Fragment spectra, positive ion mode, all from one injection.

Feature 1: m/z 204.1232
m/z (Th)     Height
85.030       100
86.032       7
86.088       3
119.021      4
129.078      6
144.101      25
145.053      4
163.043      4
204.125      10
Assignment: Composition C9H18NO4+; not identified further. A better scan would help confirm this. Observed at 17 s.
Peaks: 85.030 = C4H5O2+; 204.125 = precursor

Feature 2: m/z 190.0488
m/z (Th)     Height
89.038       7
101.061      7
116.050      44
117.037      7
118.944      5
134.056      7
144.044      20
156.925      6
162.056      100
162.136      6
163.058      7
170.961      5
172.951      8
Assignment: Likely Kynurenic acid, O=C(O)c1cc(=O)c2ccccc2[nH]1 (C10H7NO3, [M+H]+). Observed at 73 s.
Peaks: 89.038 = C7H5+; 116.050 = C8H6N+ (loss of C2H2O3); 144.044 = C9H6NO+ (loss of CH2O2); 162.056 = C9H8NO2+ (loss of CO)
Candidates for C10H7NO3 [M+H]+, with the chance of each: 0.77 Kynurenic acid, O=C(O)c1cc(=O)c2ccccc2[nH]1; 0.05 8-hydroxy-2-quinolinecarboxylic acid, O=C(O)c1ccc2cccc(O)c2n1; 0.18 none of these

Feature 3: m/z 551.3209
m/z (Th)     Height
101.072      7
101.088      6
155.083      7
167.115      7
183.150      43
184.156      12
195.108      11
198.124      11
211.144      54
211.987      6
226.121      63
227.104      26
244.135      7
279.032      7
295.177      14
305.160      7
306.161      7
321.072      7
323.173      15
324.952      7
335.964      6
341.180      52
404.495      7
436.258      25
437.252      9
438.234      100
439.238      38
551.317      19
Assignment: Likely formula C26H42N6O7 ([M+H]+, ion C26H43N6O7+). Observed at 146 s.
Peaks: 167.115 = C4H15N4O3+; 183.150 = C10H19N2O+; 184.156 = C8H18N5+; 198.124 = C9H16N3O2+; 211.144 = C11H19N2O2+; 227.104 = C10H15N2O4+; 323.173 = C15H23N4O4+; 341.180 = C10H25N6O7+; 436.258 = C21H34N5O5+; 437.252 = C20H33N6O5+; 551.317 = precursor
Candidates for C26H42N6O7 [M+H]+, with the chance of each: 0.08 CCC(C)C(N)C(=O)N1CCCC1C(=O)N1CCCC1C(=O)NC(CCC(N)=O)C(=O)N1CCCC1C(=O)O (in silico); 0.04 CC(C)CC(N)C(=O)N1CCCC1C(=O)N1CCCC1C(=O)NC(CCC(N)=O)C(=O)N1CCCC1C(=O)O (in silico); 0.88 none of these

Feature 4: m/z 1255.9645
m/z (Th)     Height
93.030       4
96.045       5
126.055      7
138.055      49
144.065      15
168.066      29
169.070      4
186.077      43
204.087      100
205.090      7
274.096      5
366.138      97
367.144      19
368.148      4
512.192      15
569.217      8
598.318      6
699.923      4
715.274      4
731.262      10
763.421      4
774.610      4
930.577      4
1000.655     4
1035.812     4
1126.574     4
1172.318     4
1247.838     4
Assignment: Fragments with one fitting formula: 168.066 C8H10NO3+, 138.055 C7H8NO2+. Observed at 217 s.

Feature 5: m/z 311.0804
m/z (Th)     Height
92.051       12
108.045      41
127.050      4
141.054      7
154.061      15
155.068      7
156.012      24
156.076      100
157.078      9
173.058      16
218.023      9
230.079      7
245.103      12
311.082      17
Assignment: Likely Sulfadimethoxine, COc1cc(NS(=O)(=O)c2ccc(N)cc2)nc(OC)n1 (C12H14N4O4S, [M+H]+). Likely class: Benzene and substituted derivatives. Observed at 232 s.
Peaks: 108.045 = C6H6NO+; 127.050 = C5H7N2O2+; 154.061 = C6H8N3O2+ from *Nc1cc(OC)nc(OC)n1; 156.012 = C6H6NO2S+ from *S(=O)(=O)c1ccc(N)cc1; 156.076 = C6H10N3O2+ from *Nc1cc(OC)nc(OC)n1; 173.058 = C9H7N3O+•; 218.023 = C6H8N3O4S+ from *S(=O)(=O)Nc1cc(OC)nc(OC)n1; 311.082 = precursor
Candidates for C12H14N4O4S [M+H]+, with the chance of each: 0.78 Sulfadimethoxine, COc1cc(NS(=O)(=O)c2ccc(N)cc2)nc(OC)n1; 0.09 sulphamoprine, COc1cc(OC)nc(NS(=O)(=O)c2ccc(N)cc2)n1; 0.05 Sulfadoxine, COc1ncnc(NS(=O)(=O)c2ccc(N)cc2)c1OC; 0.08 none of these

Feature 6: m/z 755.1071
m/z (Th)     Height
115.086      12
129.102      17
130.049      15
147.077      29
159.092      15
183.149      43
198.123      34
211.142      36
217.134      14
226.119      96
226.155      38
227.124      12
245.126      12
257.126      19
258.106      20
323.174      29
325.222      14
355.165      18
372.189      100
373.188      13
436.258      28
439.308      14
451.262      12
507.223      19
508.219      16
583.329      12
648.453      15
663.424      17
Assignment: Fragments with one fitting formula: 159.092 C10H11N2+, 147.077 C5H11N2O3+. Observed at 245 s.

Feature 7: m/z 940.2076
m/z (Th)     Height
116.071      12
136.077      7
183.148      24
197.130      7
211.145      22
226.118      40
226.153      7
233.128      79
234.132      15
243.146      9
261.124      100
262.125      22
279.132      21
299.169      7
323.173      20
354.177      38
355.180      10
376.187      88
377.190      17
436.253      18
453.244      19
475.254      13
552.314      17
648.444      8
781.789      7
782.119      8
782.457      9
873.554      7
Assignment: Fragments with one fitting formula: 136.077 C8H10NO+, 116.071 C5H10NO2+. Observed at 263 s.

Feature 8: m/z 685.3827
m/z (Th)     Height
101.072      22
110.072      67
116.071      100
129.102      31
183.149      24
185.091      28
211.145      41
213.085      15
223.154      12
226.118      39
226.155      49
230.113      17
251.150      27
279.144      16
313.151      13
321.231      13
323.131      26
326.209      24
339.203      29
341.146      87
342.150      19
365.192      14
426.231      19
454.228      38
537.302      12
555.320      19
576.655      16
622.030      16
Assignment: Fragments with one fitting formula: 116.071 C5H10NO2+, 110.072 C5H8N3+, 101.072 C4H9N2O+. Observed at 263 s.

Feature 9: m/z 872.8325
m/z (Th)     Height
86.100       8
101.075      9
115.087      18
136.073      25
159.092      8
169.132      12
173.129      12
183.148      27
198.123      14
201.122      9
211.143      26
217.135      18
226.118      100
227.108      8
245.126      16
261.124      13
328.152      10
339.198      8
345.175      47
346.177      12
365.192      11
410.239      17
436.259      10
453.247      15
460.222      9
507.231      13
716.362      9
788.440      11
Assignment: Fragments with one fitting formula: 173.129 C8H17N2O2+, 159.092 C10H11N2+, 115.087 C5H11N2O+. Observed at 280 s.

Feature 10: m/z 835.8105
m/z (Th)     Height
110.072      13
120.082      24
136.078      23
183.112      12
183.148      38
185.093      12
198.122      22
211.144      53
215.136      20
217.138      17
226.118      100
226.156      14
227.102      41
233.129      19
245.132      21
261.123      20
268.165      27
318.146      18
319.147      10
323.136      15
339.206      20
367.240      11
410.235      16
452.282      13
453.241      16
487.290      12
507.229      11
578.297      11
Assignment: Fragments with one fitting formula: 120.082 C8H10N+, 110.072 C5H8N3+. Observed at 281 s.

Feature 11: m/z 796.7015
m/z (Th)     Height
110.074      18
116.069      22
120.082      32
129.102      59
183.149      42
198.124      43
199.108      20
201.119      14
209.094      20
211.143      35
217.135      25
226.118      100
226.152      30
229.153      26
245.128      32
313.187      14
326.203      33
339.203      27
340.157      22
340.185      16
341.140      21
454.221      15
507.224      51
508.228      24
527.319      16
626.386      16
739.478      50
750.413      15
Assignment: Unassigned. Observed at 283 s.

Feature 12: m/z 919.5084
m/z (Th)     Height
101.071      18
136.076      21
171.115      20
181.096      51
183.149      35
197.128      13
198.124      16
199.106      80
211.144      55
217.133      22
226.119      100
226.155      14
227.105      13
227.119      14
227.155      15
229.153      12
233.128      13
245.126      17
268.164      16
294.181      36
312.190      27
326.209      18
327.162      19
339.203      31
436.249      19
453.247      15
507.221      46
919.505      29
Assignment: Tentative composition C51H67N8O8+. Observed at 289 s.
Peaks: 101.071 = C4H9N2O+; 136.076 = C8H10NO+; 183.149 = C10H19N2O+; 197.128 = C8H15N5O+•; 198.124 = C9H16N3O2+; 211.144 = C9H17N5O+•; 226.155 = C11H20N3O2+; 227.119 = C14H15N2O+; 227.155 = C15H19N2+; 327.162 = C21H19N4+; 453.247 = C20H33N6O6+; 919.505 = precursor
Candidates for C51H66N8O8 [M+H]+, with the chance of each: 0.15 CCn1c(-c2cnccc2COC)c2c3cc(ccc31)-c1cc(O)cc(c1)CC(NC(=O)C(C(C)C)N(C)C(=O)C1CCN(C(=O)C3CN3C)C1)C(=O)N1CCCC(N1)C(=O)OCC(C)(C)C2; 0.10 CCn1c(-c2cccnc2C(C)OC)c2c3cc(ccc31)-c1cc(O)cc(c1)CC(NC(=O)C(C(C)C)N(C)C(=O)C1CCN(C(=O)C3CN3)C1)C(=O)N1CCCC(N1)C(=O)OCC(C)(C)C2; 0.10 C=NCCC(=O)N1CCC(C(=O)N(C)C(C(=O)NC2Cc3cc(O)cc(c3)-c3ccc4c(c3)c(c(-c3cnccc3COC)n4CC)CC(C)(C)COC(=O)C3CCCN(N3)C2=O)C(C)C)C1; 0.08 CCn1c(-c2cnccc2COC)c2c3cc(ccc31)-c1cc(O)cc(c1)CC(NC(=O)C(C(C)C)N(C)C(=O)CN(C)C(=O)C1NC1C1CC1)C(=O)N1CCCC(N1)C(=O)OCC(C)(C)C2; 0.05 CCn1c(-c2cnccc2COC)c2c3cc(ccc31)-c1cc(O)cc(c1)CC(NC(=O)C(C(C)C)N(C)C(=O)C1CCN(C(=O)C3CN3)CC1)C(=O)N1CCCC(N1)C(=O)OCC(C)(C)C2; 0.52 none of these

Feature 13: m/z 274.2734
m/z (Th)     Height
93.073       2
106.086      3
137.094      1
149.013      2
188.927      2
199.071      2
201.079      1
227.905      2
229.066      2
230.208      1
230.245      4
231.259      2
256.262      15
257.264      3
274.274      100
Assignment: Composition C16H36NO2+; not identified further. A better scan would help confirm this. Observed at 317 s.

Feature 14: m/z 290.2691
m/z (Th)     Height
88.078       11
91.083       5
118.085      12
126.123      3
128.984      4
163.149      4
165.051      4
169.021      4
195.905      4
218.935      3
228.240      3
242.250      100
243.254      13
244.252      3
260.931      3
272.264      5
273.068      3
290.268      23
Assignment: Tentative composition C16H36NO3+. A better scan would help confirm this. Observed at 324 s.
Peaks: 242.250 = C15H32NO+ (loss of CH4O2); 290.268 = precursor

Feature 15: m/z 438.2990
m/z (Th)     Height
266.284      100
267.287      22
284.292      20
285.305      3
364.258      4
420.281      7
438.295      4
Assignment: Composition C21H45NO6P+; not identified further. A better scan would help confirm this. Observed at 399 s.
Peaks: 266.284 = C18H36N+; 438.295 = precursor

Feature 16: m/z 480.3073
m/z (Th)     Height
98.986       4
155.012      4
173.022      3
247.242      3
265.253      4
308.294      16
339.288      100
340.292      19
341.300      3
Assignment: Composition C23H47NO7P+; not identified further. A better scan would help confirm this. Observed at 400 s.

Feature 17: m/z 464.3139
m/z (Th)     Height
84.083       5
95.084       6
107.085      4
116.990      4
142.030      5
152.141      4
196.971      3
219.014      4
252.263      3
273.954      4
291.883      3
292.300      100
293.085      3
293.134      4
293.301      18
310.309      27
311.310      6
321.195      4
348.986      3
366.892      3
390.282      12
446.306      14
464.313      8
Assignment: Likely formula C23H46NO6P ([M+H]+, ion C23H47NO6P+). A better scan would help confirm this. Observed at 408 s.
Peaks: 107.085 = C8H11+; 292.300 = C20H38N+; 446.306 = C23H45NO5P+ (loss of H2O); 464.313 = precursor

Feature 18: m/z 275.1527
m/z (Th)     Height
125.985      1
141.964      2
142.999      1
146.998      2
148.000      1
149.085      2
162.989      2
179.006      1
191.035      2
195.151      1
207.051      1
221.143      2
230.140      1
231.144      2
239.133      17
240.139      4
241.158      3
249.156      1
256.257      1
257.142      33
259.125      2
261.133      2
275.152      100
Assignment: Mass differences fit H2O to 257.142, 2 H2O to 239.133. Observed at 417 s.

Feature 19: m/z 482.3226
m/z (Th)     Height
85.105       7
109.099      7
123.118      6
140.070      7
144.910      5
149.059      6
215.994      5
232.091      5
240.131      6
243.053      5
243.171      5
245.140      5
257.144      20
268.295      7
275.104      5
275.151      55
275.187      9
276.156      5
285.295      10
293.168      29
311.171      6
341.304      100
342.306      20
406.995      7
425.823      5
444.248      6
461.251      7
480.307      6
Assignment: Mass differences fit C2H8NO4P to 341.304. Fragments with one fitting formula: 123.118 C9H15+. Observed at 419 s.

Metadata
Sample origin: Homo sapiens
Acquired on: maXis
Material: breast milk
Extract: methanol-water (4:1)
Method: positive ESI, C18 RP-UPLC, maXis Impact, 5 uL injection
Clinical group: healthy
